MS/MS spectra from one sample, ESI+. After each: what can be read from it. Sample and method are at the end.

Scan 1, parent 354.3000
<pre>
64.9479	15
67.0546	43 [C5H7+]
69.0703	22 [C5H9+]
80.9480	30
81.0701	58 [C6H9+]
82.9450	93
83.0857	31 [C6H11+]
90.9767	100
94.0975	18
95.0855	67 [C7H11+]
109.1014	30 [C8H13+]
121.1013	26 [C9H13+]
133.0862	16
135.1168	20 [C10H15+]
158.9642	33
198.0306	17
218.9198	22
245.2262	25 [C18H29+]
255.1990	16
257.1980	16
263.2370	46 [C18H31O+]
265.1699	18
277.2161	18 [C18H29O2+]
308.9009	16
324.7374	17
337.2735	34 [C21H37O3+]
</pre>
Ion C21H40NO3+, likely [M+NH4]+ of C21H36O3; structure open. This scan alone may not settle the call. RT 378 s.

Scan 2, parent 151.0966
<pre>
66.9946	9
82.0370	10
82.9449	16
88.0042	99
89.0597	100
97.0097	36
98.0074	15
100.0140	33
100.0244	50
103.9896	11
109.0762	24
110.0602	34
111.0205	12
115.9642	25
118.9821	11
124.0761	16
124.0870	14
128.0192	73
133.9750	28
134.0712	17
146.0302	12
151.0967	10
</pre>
[M+H]+ of C6H14O4, probably Triethylene glycol, OCCOCCOCCO. Some main peaks are unassigned, so the spectrum may be mixed. RT 378 s.

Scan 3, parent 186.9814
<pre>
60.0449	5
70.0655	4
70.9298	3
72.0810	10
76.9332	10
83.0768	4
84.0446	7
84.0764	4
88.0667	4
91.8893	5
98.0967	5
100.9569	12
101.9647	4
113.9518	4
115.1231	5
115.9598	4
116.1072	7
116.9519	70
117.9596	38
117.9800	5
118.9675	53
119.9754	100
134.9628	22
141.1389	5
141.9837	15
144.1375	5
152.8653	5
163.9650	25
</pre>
Reads as inorganic or metal-containing ion. RT 379 s.

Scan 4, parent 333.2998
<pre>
59.0495	5 [C3H7O+]
66.0981	4
80.9480	9
89.0597	100
90.0631	7
90.9766	13
107.0701	11 [C4H11O3+]
128.9536	16
128.9581	6
133.0862	16
151.0967	63 [C6H15O4+]
152.0998	7
165.1481	5
184.8890	8
223.8005	6
</pre>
[M+H]+ of C19H40O4; a weak lead is 2-[2-(2-tridecoxyethoxy)ethoxy]ethanol, CCCCCCCCCCCCCOCCOCCOCCO or something close to it. Class: Organooxygen compounds. RT 381 s.
Possible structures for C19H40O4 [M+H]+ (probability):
2-[2-(2-tridecoxyethoxy)ethoxy]ethanol, CCCCCCCCCCCCCOCCOCCOCCO, p=0.70
not listed, p=0.30

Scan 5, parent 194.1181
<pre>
51.9406	4
58.0656	19 [C3H8N+]
60.0448	6 [C2H6NO+]
77.8810	4
83.9300	8
89.0598	59
93.0700	16 [C7H9+]
103.8608	5
107.0857	10 [C8H11+]
110.0006	5
110.8700	5
113.9637	13
121.1011	6 [C9H13+]
124.0872	7
126.9721	9
131.9746	8
133.0861	19
135.0444	41 [C8H7O2+]
135.1171	87 [C10H15+]
137.0967	5 [C9H13O+]
149.0596	8 [C9H9O2+]
149.9619	9
152.1436	7
157.0231	6
194.1180	100 [precursor]
</pre>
Tentative composition C11H16NO2+. RT 382 s.
Possible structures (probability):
(3-carboxyphenyl)methyl-trimethylazanium, C[N+](C)(C)Cc1cccc(C(=O)O)c1 as [M]+, p=0.30
(4-carboxyphenyl)methyl-trimethylazanium, C[N+](C)(C)Cc1ccc(C(=O)O)cc1 as [M]+, p=0.17
1,3-Benzodioxolylbutanamine, CCC(N)Cc1ccc2c(c1)OCO2 as [M+H]+, p=0.07
not listed, p=0.46

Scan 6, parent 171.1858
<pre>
72.0447	7
72.0810	7 [C4H10N+]
86.0965	6 [C5H12N+]
89.0709	11
90.9033	2
95.0856	2
100.1121	100 [C6H14N+]
101.1156	8
128.1437	8 [C8H18N+]
130.0614	6
149.9407	4
171.1857	6 [precursor]
</pre>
Ion C10H23N2+, likely [M+H]+ of C10H22N2; structure open. RT 384 s.

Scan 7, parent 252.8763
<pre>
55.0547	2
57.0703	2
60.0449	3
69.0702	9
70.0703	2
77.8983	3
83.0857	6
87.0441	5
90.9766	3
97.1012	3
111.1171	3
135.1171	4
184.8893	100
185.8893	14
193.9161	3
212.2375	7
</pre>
Not annotated. RT 386 s.

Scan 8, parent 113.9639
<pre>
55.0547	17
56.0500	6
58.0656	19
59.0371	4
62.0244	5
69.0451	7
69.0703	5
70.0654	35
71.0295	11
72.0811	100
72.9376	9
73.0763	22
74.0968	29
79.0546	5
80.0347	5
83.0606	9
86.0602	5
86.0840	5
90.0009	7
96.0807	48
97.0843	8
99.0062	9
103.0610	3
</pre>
Not annotated. RT 386 s.

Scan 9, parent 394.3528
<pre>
57.0703	10 [C4H9+]
59.9956	5
65.0241	4 [CH5O3+]
71.0858	5 [C5H11+]
80.9480	11
81.9012	4
89.0598	100
90.0630	5
90.9767	17
96.0730	6
107.0707	7 [C4H11O3+]
133.0862	54
151.9166	5
184.8892	9
195.1230	79 [C8H19O5+]
200.8639	6
233.2567	5
244.1786	7
248.0176	5
262.9906	7
384.3611	7
394.3476	11
</pre>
[M+NH4]+ of C21H44O5; a weak lead is 2-[2-[2-(2-tridecoxyethoxy)ethoxy]ethoxy]ethanol, CCCCCCCCCCCCCOCCOCCOCCOCCO or something close to it. Class: Organooxygen compounds. This scan alone may not settle the call. RT 387 s.
Possible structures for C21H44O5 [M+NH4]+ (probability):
2-[2-[2-(2-tridecoxyethoxy)ethoxy]ethoxy]ethanol, CCCCCCCCCCCCCOCCOCCOCCOCCO, p=0.58
not listed, p=0.42

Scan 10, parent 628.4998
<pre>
65.9304	6
87.0441	16 [C4H7O2+]
87.9772	6
89.0598	100 [C4H9O2+]
133.0862	68 [C6H13O3+]
159.0912	6
177.1125	6 [C8H17O4+]
203.0041	6 [C3H7O10+]
252.8258	8
280.7929	7
336.8820	9
415.2520	8 [C18H39O10+]
547.1570	8
618.1204	7
</pre>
[M+NH4]+ of C32H66O10; a weak lead is CCCCCCCCCCCCCCOCCOCCOCCOCCOCCOCCOCCOCCOCCO or something close to it. Class: Organooxygen compounds. RT 389 s.
Possible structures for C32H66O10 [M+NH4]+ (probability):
CCCCCCCCCCCCCCOCCOCCOCCOCCOCCOCCOCCOCCOCCO, p=0.64
not listed, p=0.36

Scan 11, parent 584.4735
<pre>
60.0596	3
60.9457	3
73.9988	3
87.0443	3
89.0598	100 [C4H9O2+]
90.0632	5
91.0940	3
133.0863	67 [C6H13O3+]
134.0896	7
150.0626	3
177.1125	11 [C8H17O4+]
210.9210	3
252.8164	3
259.3061	3
371.2273	16 [C16H35O9+]
387.2044	4
401.6812	4
</pre>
[M+NH4]+ of C30H62O9; a weak lead is CCCCCCCCCCCCCCOCCOCCOCCOCCOCCOCCOCCOCCO or something close to it. Class: Organooxygen compounds. RT 391 s.
Possible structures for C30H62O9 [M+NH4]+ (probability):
CCCCCCCCCCCCCCOCCOCCOCCOCCOCCOCCOCCOCCO, p=0.59
not listed, p=0.41

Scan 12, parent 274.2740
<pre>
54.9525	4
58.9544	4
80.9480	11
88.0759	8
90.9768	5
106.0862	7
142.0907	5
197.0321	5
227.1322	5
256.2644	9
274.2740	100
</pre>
The ion is C16H36NO2+. This scan alone may not settle the call. RT 391 s.

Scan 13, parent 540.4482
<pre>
51.9599	3
53.0482	2
64.9777	3
69.9594	2
87.0442	6 [C4H7O2+]
89.0598	100
90.0631	9
90.9767	6
109.9836	3
133.0862	72
134.0897	4
177.1125	14
195.8858	3
196.2443	3
206.8044	3
221.1386	3
240.0582	3
243.2903	2
327.2010	26 [C14H31O8+]
328.2037	4
</pre>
[M+NH4]+ of C28H58O8; a weak lead is CCCCCCCCCCCCCCOCCOCCOCCOCCOCCOCCOCCO or something close to it. Class: Organooxygen compounds. RT 392 s.
Possible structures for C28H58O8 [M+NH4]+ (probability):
CCCCCCCCCCCCCCOCCOCCOCCOCCOCCOCCOCCO, p=0.59
not listed, p=0.41

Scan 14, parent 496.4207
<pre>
54.9564	2
73.0359	2
78.0961	2
84.0377	2
89.0598	100
90.0632	3
133.0863	53
147.0028	3
177.1123	14
178.1165	3
229.0804	3
246.7267	3
283.1752	43 [C12H27O7+]
284.1791	4
301.7603	3
416.0160	3
418.1304	4
</pre>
Ion C26H58NO7+, likely [M+NH4]+ of C26H54O7; structure open. Class: Organooxygen compounds. RT 393 s.
Possible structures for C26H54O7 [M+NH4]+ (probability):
3,6,9,12,15,18-Hexaoxadotriacontan-1-ol, CCCCCCCCCCCCCCOCCOCCOCCOCCOCCOCCO, p=0.30
CCCCCCCCCCCCC(C)OCCOCCOCCOCCOCCOCCO (in silico), p=0.07
not listed, p=0.63

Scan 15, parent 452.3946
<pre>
71.0858	3
89.0598	100
90.0631	5
90.9766	3
107.0703	2
133.0862	61
134.0896	4
151.0966	5 [C6H15O4+]
177.1120	6
195.1232	4
239.1489	55 [C10H23O6+]
240.1525	9
</pre>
Likely CCCCCCCCCCCCCCOCCOCCOCCOCCOCCO or a close isomer (C24H50O6, [M+NH4]+). Class: Organooxygen compounds. RT 395 s.
Possible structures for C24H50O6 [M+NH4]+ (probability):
CCCCCCCCCCCCCCOCCOCCOCCOCCOCCO, p=0.74
not listed, p=0.26

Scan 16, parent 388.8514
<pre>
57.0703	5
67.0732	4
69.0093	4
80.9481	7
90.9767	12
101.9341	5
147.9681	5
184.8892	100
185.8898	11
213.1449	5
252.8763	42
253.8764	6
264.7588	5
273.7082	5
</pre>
Reads as inorganic or metal-containing ion. RT 395 s.

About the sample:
Sample origin: Mus musculus
Acquired on: Q Exactive
Preparation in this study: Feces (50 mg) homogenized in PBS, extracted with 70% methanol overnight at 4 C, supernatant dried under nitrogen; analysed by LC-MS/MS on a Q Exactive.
Treatment: none (germ-free)
Material: feces
Genotype: germ-free
Project: Mono-Colonized GF Reporter Mice
Repository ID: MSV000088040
